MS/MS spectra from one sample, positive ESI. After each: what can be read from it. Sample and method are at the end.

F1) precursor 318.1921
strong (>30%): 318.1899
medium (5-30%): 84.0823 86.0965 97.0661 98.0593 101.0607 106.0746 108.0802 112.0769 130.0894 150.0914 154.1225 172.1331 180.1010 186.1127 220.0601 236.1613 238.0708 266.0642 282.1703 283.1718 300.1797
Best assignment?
Neutral losses: 2 H2O to 282.1703, C6H10O4 to 172.1331. Low-mass fragments fit 86.0965 C5H12N+. Eluted at 0.6 min.

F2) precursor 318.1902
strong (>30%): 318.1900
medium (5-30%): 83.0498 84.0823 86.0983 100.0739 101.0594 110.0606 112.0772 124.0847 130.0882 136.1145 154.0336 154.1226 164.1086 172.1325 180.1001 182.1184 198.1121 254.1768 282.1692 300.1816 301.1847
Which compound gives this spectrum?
Neutral losses: 2 H2O to 282.1692, C6H10O4 to 172.1325. Low-mass fragments fit 154.1226 C9H16NO+, 110.0606 C6H8NO+, 83.0498 C5H7O+. Eluted at 0.6 min.

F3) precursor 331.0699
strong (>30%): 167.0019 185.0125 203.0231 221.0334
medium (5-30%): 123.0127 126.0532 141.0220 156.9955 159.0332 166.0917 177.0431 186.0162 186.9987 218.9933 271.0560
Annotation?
Likely metal adduct ion. Eluted at 0.8 min.

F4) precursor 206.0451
strong (>30%): 160.0405 [C9H6NO2+ loss of CH2O2] 178.0506 [C9H8NO3+ loss of CO]
medium (5-30%): 105.0329 [C7H5O+] 132.0444 [C8H6NO+ loss of C2H2O3] 150.0561 [C8H8NO2+ loss of C2O2] 179.0517
Which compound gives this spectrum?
Likely formula C10H7NO4 ([M+H]+, ion C10H8NO4+). This scan alone may not settle the call. Eluted at 0.9 min.
Structure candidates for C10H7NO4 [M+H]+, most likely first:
  xanthurenic acid, O=C(O)c1cc(O)c2cccc(O)c2n1: 0.35
  not listed: 0.65

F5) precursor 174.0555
strong (>30%): 128.0494 [C9H6N+ loss of CH2O2] 146.0605 [C9H8NO+ loss of CO]
medium (5-30%): 90.9036 129.0508 147.0618
weak (<5%): 91.0546 [C7H7+ loss of C3HNO2] 130.0657 [C9H8N+ loss of CO2]
Which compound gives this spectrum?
[M+H]+ of C10H7NO2; best candidate, uncertain: 2-quinolinecarboxylic acid, O=C(O)c1ccc2ccccc2n1. Eluted at 1.3 min.
Structure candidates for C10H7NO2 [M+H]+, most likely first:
  2-quinolinecarboxylic acid, O=C(O)c1ccc2ccccc2n1: 0.64
  not listed: 0.36

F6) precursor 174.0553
strong (>30%): 128.0495 [C9H6N+ loss of CH2O2] 146.0605 [C9H8NO+ loss of CO]
medium (5-30%): 129.0510 147.0627
Identity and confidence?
[M+H]+ of C10H7NO2; best candidate, uncertain: 2-quinolinecarboxylic acid, O=C(O)c1ccc2ccccc2n1. Eluted at 1.4 min.
Structure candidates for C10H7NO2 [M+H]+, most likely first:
  2-quinolinecarboxylic acid, O=C(O)c1ccc2ccccc2n1: 0.64
  not listed: 0.36

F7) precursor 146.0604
strong (>30%): 128.0500 [C9H6N+ loss of H2O] 146.0603 [C9H8NO+ precursor]
medium (5-30%): 115.0528 117.0592 128.0270 129.0522 130.0641 133.0537 143.0736 144.0816
weak (<5%): 91.0528 118.0629 119.0599
Annotation?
Ion formula C9H8NO+; adduct and structure open. This scan alone may not settle the call. Eluted at 1.4 min.

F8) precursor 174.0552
strong (>30%): 128.0498 [C9H6N+ loss of CH2O2] 146.0603 [C9H8NO+ loss of CO]
medium (5-30%): 129.0511
weak (<5%): 147.0635
Annotation?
[M+H]+ of C10H7NO2; best candidate, uncertain: 2-quinolinecarboxylic acid, O=C(O)c1ccc2ccccc2n1. Eluted at 1.4 min.
Structure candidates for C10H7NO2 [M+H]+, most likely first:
  2-quinolinecarboxylic acid, O=C(O)c1ccc2ccccc2n1: 0.64
  not listed: 0.36

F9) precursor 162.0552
strong (>30%): 116.0492 [C8H6N+ loss of CH2O2] 144.0443 [C9H6NO+ loss of H2O] 162.0551 [C9H8NO2+ precursor]
medium (5-30%): 89.0394 [C7H5+ loss of C2H3NO2] 115.0526 117.0561 143.0731 144.0807
weak (<5%): 94.0640 103.0553 [C8H7+ loss of CHNO2] 120.0441 [C7H6NO+ loss of C2H2O] 134.0604 [C8H8NO+ loss of CO] 145.0497 145.0812
Identity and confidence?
Likely formula C9H7NO2 ([M+H]+, ion C9H8NO2+). Class: Quinolines and derivatives. This scan alone may not settle the call. Eluted at 1.5 min.

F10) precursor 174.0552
strong (>30%): 128.0497 [C9H6N+ loss of CH2O2] 146.0601 [C9H8NO+ loss of CO]
medium (5-30%): 129.0520
weak (<5%): 147.0621 162.0555
Which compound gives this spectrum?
[M+H]+ of C10H7NO2; best candidate, uncertain: 2-quinolinecarboxylic acid, O=C(O)c1ccc2ccccc2n1. Eluted at 1.5 min.
Structure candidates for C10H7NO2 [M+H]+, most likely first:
  2-quinolinecarboxylic acid, O=C(O)c1ccc2ccccc2n1: 0.64
  not listed: 0.36

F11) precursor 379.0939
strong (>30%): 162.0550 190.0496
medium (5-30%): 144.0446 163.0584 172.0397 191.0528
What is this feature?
The ion at 190.0496 would be the monomer if this is a proton-bound dimer. Tentative formulas, best first: C18H17F2N2O3S+ (score 0.18, explains 96%). Eluted at 1.6 min.

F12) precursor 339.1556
strong (>30%): 164.0707 [C9H10NO2+]
medium (5-30%): 100.0760 [C5H10NO+] 110.0601 [C6H8NO+] 122.0597 [C7H8NO+] 136.0772 137.0836 140.0705 [C7H10NO2+] 154.0867 [C8H12NO2+] 165.0770 166.0797 182.0804 186.0890 243.1110 294.1743 337.1703
weak (<5%): 162.0549 [C9H8NO2+] 203.0456 302.1263
Which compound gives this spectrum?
Tentative composition C16H23N2O6+. Eluted at 2.4 min.

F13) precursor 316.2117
strong (>30%): 102.0911 [C5H12NO+] 316.2122 [C16H30NO5+ precursor]
medium (5-30%): 81.0703 [C6H9+] 84.0820 95.0862 [C7H11+] 115.0389 [C5H7O3+] 123.1168 [C9H15+] 128.1061
weak (<5%): 103.0944 124.1195 159.1144 171.0816 [C12H11O+] 236.1467 274.1122
Annotation?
Likely formula C16H29NO5 ([M+H]+, ion C16H30NO5+). Class: Fatty Acyls. Eluted at 2.5 min.
Structure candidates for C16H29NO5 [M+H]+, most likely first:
  COC(=O)CCC(=O)OCCN1C(C)(C)CC(O)CC1(C)C: 0.11
  CC1(C)CC(OC(=O)CCCC(=O)O)CC(C)(C)N1CCO (in silico): 0.03
  COC(=O)CCC(=O)OC1CC(C)(C)N(CCO)C(C)(C)C1 (in silico): 0.03
  not listed: 0.83

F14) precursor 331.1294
strong (>30%): 190.0495 [C10H8NO3+] 329.2049
medium (5-30%): 95.0483 98.0578 122.0602 [C7H8NO+] 130.0852 137.0275 137.0831 140.0710 [C7H10NO2+] 141.0794 146.0604 [C9H8NO+] 148.0753 [C9H10NO+] 152.0693 172.0396 [C10H6NO2+] 185.0596 [C12H9O2+] 191.0541 206.0440 283.1089 [C16H15N2O3+ loss of CH4O2] 288.1313 296.1816 315.1354
weak (<5%): 239.1216
What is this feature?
Likely formula C17H18N2O5 ([M+H]+, ion C17H19N2O5+). Eluted at 2.6 min.
Structure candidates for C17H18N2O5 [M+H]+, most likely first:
  CCOC(=O)C1=C(N)Oc2ccccc2C1C(C#N)C(=O)OCC: 0.19
  diethyl 2,4-dicyano-3-(2-hydroxyphenyl)pentanedioate, CCOC(=O)C(C#N)C(c1ccccc1O)C(C#N)C(=O)OCC: 0.05
  not listed: 0.76

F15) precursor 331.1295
strong (>30%): 122.0604 [C7H8NO+] 172.0403 [C10H6NO2+] 190.0498 [C10H8NO3+]
medium (5-30%): 94.0654 [C6H8N+] 140.0711 [C7H10NO2+] 141.0738 144.0444 [C9H6NO+] 146.0596 [C9H8NO+] 148.0751 [C9H10NO+] 174.0554 [C10H8NO2+] 191.0538 192.0651 [C10H10NO3+]
weak (<5%): 173.0440 329.2075
Identity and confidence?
Tentative composition C17H19N2O5+. Eluted at 2.6 min.

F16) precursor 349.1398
strong (>30%): 140.0706 [C7H10NO2+] 190.0500 [C10H8NO3+]
medium (5-30%): 94.0671 122.0598 [C7H8NO+] 146.0610 [C9H8NO+] 148.0749 164.0704 [C9H10NO2+] 172.0408 191.0544 192.0649 289.1185 [C15H17N2O4+ loss of C2H4O2]
weak (<5%): 136.0757 [C8H10NO+] 141.0770
Best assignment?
Tentative composition C17H21N2O6+. Eluted at 2.7 min.

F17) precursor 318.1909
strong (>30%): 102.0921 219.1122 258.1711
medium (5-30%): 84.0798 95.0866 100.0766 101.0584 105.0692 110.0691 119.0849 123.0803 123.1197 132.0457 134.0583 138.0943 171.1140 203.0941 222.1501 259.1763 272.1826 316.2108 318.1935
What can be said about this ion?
Neutral losses: C2H4O2 to 258.1711. Low-mass fragments fit 123.0803 C8H11O+, 102.0921 C5H12NO+. Eluted at 2.7 min.

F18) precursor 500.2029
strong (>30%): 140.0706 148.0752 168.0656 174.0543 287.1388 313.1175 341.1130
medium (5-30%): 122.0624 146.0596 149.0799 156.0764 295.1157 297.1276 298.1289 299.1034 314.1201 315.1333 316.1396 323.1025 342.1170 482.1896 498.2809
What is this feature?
Low-mass fragments fit 168.0656 C8H10NO3+, 140.0706 C7H10NO2+. Eluted at 2.9 min.

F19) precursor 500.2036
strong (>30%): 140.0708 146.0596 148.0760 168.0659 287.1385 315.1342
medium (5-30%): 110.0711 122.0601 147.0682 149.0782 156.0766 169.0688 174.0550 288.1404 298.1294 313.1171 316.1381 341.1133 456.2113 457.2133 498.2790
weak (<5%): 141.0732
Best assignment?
Low-mass fragments fit 168.0659 C8H10NO3+, 156.0766 C6H10N3O2+, 140.0708 C7H10NO2+, 122.0601 C7H8NO+, 110.0711 C5H8N3+. Eluted at 2.9 min.

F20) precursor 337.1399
strong (>30%): 229.0978 [C13H13N2O2+] 271.1080 [C15H15N2O3+ loss of CH6O3] 274.1074 [C15H16NO4+ loss of CH5NO2]
medium (5-30%): 139.0371 147.0682 162.0556 [C9H8NO2+] 164.0694 184.0754 [C12H10NO+] 216.1016 [C13H14NO2+] 228.1006 241.0994 243.1140 [C14H15N2O2+ loss of C2H6O4] 244.0976 [C14H14NO3+ loss of C2H7NO3] 255.1111 272.1085 273.1227 275.1105 301.1182 [C16H17N2O4+ loss of 2 H2O] 320.1167
weak (<5%): 188.0711 [C11H10NO2+] 246.1106 290.1035 [C15H16NO5+ loss of CH5NO]
What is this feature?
Likely formula C16H20N2O6 ([M+H]+, ion C16H21N2O6+). Eluted at 3.0 min.

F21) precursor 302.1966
strong (>30%): 100.0759 [C5H10NO+] 112.0759 [C6H10NO+] 140.0704 [C7H10NO2+] 184.1329 [C10H18NO2+] 238.1801 [C14H24NO2+ loss of CH2O2 + H2O] 266.1754 [C15H24NO3+ loss of 2 H2O] 302.1963 [C15H28NO5+ precursor]
medium (5-30%): 81.0713 83.0504 84.0815 [C5H10N+] 93.0712 97.0655 [C6H9O+] 101.0598 [C5H9O2+] 121.0999 139.1128 [C9H15O+] 149.0963 [C10H13O+] 156.1019 [C8H14NO2+] 166.1225 [C10H16NO+] 167.1083 168.1010 267.1771 284.1835
Annotation?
Likely formula C15H27NO5 ([M+H]+, ion C15H28NO5+). Eluted at 3.0 min.

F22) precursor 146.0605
strong (>30%): 128.0500 [C9H6N+ loss of H2O] 146.0603 [C9H8NO+ precursor]
medium (5-30%): 91.0539 [C7H7+ loss of C2HNO] 101.0391 [C8H5+ loss of CH3NO] 129.0506
weak (<5%): 102.0359 127.0415
Identity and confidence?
Ion formula C9H8NO+; adduct and structure open. This scan alone may not settle the call. Eluted at 3.0 min.

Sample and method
Sample origin: Ceratotherium simum simum
Instrument: maXis
Preparation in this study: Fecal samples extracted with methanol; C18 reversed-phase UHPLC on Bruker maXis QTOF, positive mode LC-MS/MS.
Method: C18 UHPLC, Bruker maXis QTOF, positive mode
Extract: methanol
Material: feces
Data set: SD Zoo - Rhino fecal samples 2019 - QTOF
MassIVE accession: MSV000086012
